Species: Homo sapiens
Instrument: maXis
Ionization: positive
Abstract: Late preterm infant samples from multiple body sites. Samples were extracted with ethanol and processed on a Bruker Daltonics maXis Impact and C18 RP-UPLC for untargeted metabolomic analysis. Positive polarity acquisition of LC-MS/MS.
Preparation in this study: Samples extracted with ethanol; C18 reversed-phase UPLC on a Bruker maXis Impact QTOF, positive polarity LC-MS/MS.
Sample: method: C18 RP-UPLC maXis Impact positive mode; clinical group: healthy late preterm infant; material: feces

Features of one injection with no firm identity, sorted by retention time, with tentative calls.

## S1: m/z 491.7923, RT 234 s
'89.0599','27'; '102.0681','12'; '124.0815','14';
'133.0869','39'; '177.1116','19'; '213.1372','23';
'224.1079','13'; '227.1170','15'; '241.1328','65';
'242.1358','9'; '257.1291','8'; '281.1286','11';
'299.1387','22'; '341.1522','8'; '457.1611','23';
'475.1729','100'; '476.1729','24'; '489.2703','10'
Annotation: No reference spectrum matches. Formula: undetermined. Low-mass fragments fit 133.0869 C6H13O3+, 89.0599 C4H9O2+. Possible markers: 133.0869 (polyethylene glycol unit), 89.0599 (polyethylene glycol unit).

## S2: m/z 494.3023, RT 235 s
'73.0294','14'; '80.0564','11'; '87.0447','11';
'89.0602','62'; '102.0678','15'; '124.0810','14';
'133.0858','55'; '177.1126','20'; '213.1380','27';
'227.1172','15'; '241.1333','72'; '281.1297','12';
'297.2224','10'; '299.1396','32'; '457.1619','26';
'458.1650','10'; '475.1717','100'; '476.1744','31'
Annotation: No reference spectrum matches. Formula: undetermined. Low-mass fragments fit 89.0602 C4H9O2+, 87.0447 C4H7O2+, 73.0294 C3H5O2+. Possible markers: 89.0602 (polyethylene glycol unit).

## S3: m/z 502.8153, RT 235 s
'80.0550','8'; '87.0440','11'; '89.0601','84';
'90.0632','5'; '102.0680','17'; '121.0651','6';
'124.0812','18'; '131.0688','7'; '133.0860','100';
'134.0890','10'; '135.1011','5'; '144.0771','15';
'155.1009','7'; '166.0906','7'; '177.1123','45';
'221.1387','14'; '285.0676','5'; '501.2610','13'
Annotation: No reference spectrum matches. Formula: undetermined. Low-mass fragments fit 121.0651 C8H9O+, 89.0601 C4H9O2+, 87.0440 C4H7O2+. Possible markers: 89.0601 (polyethylene glycol unit).

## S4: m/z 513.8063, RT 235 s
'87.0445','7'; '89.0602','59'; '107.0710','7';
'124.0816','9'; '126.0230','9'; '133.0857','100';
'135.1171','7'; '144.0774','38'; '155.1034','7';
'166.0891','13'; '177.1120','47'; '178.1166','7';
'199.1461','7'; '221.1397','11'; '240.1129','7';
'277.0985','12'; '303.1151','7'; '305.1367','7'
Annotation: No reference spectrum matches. Formula: undetermined. Low-mass fragments fit 135.1171 C10H15+, 107.0710 C4H11O3+, 89.0602 C4H9O2+, 87.0445 C4H7O2+. Possible markers: 89.0602 (polyethylene glycol unit).

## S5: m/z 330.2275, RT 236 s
'105.0338','21' [C7H5O+]; '109.1019','14' [C8H13+]; '127.1121','4' [C8H15O+];
'149.0597','100' [C9H9O2+]; '150.0637','6'; '241.0962','6';
'255.1127','7'; '330.2278','6' [C17H32NO5+ precursor]
Annotation: Ion formula probably C17H32NO5+. This scan alone may not settle the call. (p = 0.87)

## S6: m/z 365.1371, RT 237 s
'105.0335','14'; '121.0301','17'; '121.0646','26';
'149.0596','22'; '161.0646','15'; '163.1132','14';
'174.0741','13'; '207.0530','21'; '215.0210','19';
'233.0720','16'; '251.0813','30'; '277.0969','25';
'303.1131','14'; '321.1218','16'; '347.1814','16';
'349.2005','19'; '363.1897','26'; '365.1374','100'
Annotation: Ion formula probably C20H22NaO5+. This scan alone may not settle the call.

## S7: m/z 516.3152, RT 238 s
'73.0299','26'; '80.0555','15'; '87.0446','19' [C4H7O2+];
'89.0598','89' [C4H9O2+]; '102.0686','21'; '124.0821','17';
'133.0865','100' [C6H13O3+]; '134.0898','10'; '146.0927','10';
'155.0993','12'; '177.1111','29'; '178.1133','7';
'233.0798','9' [C13H13O4+]; '305.1335','48'; '306.1387','14';
'307.1508','7'; '318.1682','8'; '513.2695','8'
Annotation: Ion formula probably C26H46NO9+. This scan alone may not settle the call. (p = 0.72)

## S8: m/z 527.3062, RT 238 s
'87.0445','13' [C4H7O2+]; '89.0598','83' [C4H9O2+]; '102.0687','11';
'121.0646','8' [C8H9O+]; '124.0810','8'; '133.0861','100' [C6H13O3+];
'134.0901','9'; '144.0770','12'; '155.0990','9';
'166.0908','11'; '175.1057','7'; '177.1130','40' [C8H17O4+];
'181.0495','10' [C9H9O4+]; '193.1200','6'; '221.1373','9' [C10H21O5+];
'281.2237','6'; '297.2245','15'; '525.2996','7'
Annotation: Ion formula probably C24H47O12+. This scan alone may not settle the call. (p = 0.81).
Structure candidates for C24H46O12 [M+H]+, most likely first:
C#COCCOCCOCCOCCOCCOCCOCCOCCOCCOCCOCCO (0.07)
C=C(C)C(=O)OCCOCCOCCOCCOCCOCCOCCOCCOCCOCCO (0.04)
something else (0.89)
